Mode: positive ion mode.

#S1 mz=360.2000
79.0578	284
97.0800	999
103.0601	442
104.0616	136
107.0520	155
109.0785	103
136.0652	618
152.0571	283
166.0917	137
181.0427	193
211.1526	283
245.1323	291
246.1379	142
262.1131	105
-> Best ion formula, uncertain: C21H27FNO3+. A better scan would help confirm this. Some main peaks are unassigned, so the spectrum may be mixed. Observed at 88 s.

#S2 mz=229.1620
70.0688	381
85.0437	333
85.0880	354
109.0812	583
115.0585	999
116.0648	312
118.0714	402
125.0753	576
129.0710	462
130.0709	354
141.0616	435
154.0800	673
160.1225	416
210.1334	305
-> No formula scored well. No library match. Observed at 89 s.

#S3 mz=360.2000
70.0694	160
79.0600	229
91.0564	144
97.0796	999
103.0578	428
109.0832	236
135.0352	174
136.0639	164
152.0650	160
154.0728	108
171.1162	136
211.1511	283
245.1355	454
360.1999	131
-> Best ion formula, uncertain: C21H27FNO3+. A better scan would help confirm this. Some main peaks are unassigned, so the spectrum may be mixed. Observed at 89 s.

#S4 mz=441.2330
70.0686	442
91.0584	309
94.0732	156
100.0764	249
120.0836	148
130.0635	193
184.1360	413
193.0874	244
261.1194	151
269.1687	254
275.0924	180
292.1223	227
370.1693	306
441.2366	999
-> Fragments with one fitting formula: 100.0764 C5H10NO+. No formula scored well. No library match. Observed at 89 s.

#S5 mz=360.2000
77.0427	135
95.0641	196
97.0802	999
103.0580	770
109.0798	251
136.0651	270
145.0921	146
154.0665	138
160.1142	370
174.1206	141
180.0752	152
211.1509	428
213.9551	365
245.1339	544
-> Best ion formula, uncertain: C21H27FNO3+. Some main peaks are unassigned, so the spectrum may be mixed. Observed at 90 s.

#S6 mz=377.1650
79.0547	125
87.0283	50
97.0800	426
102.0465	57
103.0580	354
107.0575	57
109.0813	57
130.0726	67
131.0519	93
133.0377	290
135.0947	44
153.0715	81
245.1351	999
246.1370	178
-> Fragments with one fitting formula: 153.0715 C12H9+, 79.0547 C6H7+. No formula scored well. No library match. Observed at 92 s.

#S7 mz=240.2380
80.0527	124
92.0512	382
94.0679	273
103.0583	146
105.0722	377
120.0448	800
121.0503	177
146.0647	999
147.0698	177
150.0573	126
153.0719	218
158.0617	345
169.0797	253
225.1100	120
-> No formula scored well. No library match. Observed at 94 s.

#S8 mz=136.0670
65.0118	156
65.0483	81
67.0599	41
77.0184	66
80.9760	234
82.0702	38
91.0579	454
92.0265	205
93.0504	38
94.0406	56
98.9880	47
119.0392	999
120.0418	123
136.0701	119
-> Losses from the precursor: NH3 to 119.0392. No formula scored well. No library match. Observed at 96 s.

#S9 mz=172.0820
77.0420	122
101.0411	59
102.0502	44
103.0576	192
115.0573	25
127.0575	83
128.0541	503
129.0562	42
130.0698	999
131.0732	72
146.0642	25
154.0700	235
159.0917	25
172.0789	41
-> Losses from the precursor: H2O to 154.0700, C2H2O to 130.0698. No formula scored well. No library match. Observed at 98 s.

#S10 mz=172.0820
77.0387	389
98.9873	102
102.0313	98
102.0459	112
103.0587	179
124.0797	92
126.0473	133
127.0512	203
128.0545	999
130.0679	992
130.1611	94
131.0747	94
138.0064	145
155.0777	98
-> Fragments with one fitting formula: 127.0512 C5H7N2O2+. No formula scored well. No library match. Observed at 101 s.

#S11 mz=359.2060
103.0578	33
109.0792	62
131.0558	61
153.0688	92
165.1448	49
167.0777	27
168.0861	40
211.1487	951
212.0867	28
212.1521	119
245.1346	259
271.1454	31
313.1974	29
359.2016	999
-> Ranked ion formulas (unconfirmed): C22H31O2S+ (score 0.11, explains 37%). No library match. Observed at 102 s.

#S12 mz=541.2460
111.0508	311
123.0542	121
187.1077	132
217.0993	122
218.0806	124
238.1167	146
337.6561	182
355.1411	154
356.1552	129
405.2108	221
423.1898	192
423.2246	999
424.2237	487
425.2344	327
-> Best ion formula, uncertain: C28H38NaO9+. A better scan would help confirm this. Observed at 104 s.

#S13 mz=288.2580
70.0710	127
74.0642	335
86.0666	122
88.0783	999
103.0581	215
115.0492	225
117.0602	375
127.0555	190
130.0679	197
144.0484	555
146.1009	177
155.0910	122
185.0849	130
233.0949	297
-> No formula scored well. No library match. Observed at 104 s.

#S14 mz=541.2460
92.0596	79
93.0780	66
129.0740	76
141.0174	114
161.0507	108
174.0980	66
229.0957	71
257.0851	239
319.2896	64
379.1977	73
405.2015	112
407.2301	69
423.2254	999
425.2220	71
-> Best ion formula, uncertain: C28H38NaO9+. A better scan would help confirm this. Some main peaks are unassigned, so the spectrum may be mixed. Observed at 105 s.

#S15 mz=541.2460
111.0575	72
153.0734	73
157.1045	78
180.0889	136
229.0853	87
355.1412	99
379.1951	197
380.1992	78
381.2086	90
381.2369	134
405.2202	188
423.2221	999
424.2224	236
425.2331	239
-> Best ion formula, uncertain: C28H38NaO9+. A better scan would help confirm this. Some main peaks are unassigned, so the spectrum may be mixed. Observed at 106 s.

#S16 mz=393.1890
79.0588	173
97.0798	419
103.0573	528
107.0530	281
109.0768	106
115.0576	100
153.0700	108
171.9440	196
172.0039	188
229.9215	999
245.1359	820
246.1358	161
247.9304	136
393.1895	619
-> Fragments with one fitting formula: 109.0768 C6H9N2+. No formula scored well. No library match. Observed at 106 s.

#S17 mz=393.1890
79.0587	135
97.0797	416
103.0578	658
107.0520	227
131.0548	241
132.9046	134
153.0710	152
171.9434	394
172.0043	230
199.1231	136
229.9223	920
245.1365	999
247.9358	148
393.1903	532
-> No formula scored well. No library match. Observed at 107 s.

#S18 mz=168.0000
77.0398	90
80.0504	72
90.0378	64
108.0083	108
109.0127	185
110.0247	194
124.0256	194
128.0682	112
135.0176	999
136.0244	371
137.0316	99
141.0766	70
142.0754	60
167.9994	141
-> No formula scored well. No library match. Observed at 108 s.

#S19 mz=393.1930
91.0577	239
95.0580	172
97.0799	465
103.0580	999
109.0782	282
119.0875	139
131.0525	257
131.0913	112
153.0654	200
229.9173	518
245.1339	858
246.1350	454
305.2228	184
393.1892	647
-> No formula scored well. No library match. Observed at 109 s.

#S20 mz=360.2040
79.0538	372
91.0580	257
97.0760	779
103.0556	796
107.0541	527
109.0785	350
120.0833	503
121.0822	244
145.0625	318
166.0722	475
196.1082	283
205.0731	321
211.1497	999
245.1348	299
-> Best ion formula, uncertain: C17H30NO7+. The call may need more than this one scan. Observed at 110 s.

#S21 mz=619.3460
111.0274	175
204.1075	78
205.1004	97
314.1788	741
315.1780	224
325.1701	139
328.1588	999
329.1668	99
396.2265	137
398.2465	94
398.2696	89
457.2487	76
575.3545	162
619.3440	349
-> Losses from the precursor: CO2 to 575.3545. Ranked ion formulas (unconfirmed): C33H51N2O7S+ (score 0.09, explains 86%). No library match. Observed at 112 s.

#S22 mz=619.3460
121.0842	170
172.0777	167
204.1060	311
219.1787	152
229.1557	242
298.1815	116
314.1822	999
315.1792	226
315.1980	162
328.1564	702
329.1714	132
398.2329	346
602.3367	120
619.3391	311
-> Ranked ion formulas (unconfirmed): C33H51N2O7S+ (score 0.09, explains 84%). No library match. Observed at 112 s.

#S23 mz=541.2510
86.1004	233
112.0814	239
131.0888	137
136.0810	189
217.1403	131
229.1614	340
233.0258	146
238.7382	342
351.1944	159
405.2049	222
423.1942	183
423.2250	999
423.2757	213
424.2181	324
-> No formula scored well. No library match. Observed at 115 s.

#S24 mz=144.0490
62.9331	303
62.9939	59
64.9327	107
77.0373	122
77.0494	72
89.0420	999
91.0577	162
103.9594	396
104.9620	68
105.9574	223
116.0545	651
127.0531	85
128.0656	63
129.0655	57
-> Best ion formula, uncertain: C6H10NOS+. (p = 0.78). Observed at 115 s.
Assigned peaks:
  m/z 89.0420 C4H9S+
  m/z 116.0545 C5H10NS+

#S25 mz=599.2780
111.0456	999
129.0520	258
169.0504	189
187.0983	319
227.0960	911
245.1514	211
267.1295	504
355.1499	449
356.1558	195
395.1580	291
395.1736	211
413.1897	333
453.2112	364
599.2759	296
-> No formula scored well. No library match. Observed at 121 s.

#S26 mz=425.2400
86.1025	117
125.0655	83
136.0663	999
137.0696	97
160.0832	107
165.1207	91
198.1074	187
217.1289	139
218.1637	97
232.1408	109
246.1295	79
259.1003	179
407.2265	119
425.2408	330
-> No formula scored well. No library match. Observed at 125 s.

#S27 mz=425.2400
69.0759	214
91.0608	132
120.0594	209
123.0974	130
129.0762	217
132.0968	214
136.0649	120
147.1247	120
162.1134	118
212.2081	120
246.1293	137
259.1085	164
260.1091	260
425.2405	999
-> Fragments with one fitting formula: 147.1247 C5H15N4O+. No formula scored well. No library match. Observed at 129 s.

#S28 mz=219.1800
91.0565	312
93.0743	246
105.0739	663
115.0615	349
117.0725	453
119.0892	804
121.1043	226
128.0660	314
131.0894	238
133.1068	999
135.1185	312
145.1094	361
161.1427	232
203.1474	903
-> Fragments with one fitting formula: 145.1094 C5H13N4O+. No formula scored well. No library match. Observed at 130 s.

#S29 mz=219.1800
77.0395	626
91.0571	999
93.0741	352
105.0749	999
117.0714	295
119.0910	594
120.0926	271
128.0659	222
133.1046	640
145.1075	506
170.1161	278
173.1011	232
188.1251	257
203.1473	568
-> No formula scored well. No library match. Observed at 130 s.

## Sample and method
Sample origin: Bacillus velezensis and Burkholderia glumae
Mass spectrometer: Xevo G2 Q-Tof
Preparation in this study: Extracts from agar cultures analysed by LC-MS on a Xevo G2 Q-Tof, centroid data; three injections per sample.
Study design: Bacillus velezensis was grown alone and in co-culture with the pathogens Burkholderia glumae, Gaeumannomyces graminis and Rhizoctonia solani on LB or PDA. Extracts from monocultures, co-culture zones and interaction zones were compared with medium blanks to study metabolites produced during antagonism.
Treatment: co-culture with B. glumae
Setting: interaction zone
Title: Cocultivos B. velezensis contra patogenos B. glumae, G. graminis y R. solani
